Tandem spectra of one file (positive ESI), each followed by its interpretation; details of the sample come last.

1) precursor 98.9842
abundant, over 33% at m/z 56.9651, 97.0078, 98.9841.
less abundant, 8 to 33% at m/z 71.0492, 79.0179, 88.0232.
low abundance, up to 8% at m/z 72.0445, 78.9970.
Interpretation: No annotation. The spectrum may be mixed. Retention time: 4.2 min. CE 40.

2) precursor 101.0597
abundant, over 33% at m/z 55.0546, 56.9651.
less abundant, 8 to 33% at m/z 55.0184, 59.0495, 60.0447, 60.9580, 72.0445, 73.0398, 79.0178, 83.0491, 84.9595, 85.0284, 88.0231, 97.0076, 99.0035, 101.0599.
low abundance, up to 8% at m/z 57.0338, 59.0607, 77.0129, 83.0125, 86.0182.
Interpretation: Ion C5H9O2+, likely [M+H]+ of C5H8O2; structure open. Much of the strong signal is not assigned to this ion. The spectrum may be mixed. Retention time: 4.2 min. CE 40.

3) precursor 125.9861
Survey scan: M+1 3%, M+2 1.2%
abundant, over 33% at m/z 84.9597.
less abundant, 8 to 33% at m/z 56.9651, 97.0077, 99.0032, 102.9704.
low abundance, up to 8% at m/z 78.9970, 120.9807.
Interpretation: Likely inorganic or metal-containing ion. Retention time: 4.3 min. CE 40.

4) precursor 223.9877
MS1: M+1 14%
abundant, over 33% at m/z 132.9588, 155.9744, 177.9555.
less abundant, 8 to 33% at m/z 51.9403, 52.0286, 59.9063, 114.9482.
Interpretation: Likely inorganic or metal-containing ion. Retention time: 4.3 min. CE 40.

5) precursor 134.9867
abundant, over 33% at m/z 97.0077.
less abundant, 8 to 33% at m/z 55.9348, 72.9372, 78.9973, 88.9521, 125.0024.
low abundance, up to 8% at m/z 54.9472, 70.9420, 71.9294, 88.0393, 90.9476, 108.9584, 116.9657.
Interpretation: Likely inorganic or metal-containing ion. This scan alone may not settle the call. Retention time: 4.3 min. CE 40.

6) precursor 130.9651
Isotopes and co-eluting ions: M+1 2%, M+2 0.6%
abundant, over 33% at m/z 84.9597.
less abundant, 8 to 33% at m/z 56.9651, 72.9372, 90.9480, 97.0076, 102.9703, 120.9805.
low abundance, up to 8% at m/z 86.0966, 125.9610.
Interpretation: Likely inorganic or metal-containing ion. Retention time: 4.3 min. CE 40.

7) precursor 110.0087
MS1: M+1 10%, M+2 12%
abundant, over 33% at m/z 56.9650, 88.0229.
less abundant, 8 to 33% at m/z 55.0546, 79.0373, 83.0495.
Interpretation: Unassigned. Retention time: 4.3 min. CE 40.

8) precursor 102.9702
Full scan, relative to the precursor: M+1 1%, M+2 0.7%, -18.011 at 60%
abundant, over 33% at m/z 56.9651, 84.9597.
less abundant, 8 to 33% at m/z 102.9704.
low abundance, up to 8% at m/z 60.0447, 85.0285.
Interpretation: Neutral losses: H2O to 84.9597, CH2O2 to 56.9651. Retention time: 4.3 min. CE 40.

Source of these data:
Species: Canis lupus familiaris
Acquired on: Thermo Q Exactive Orbitrap
Material: serum
Run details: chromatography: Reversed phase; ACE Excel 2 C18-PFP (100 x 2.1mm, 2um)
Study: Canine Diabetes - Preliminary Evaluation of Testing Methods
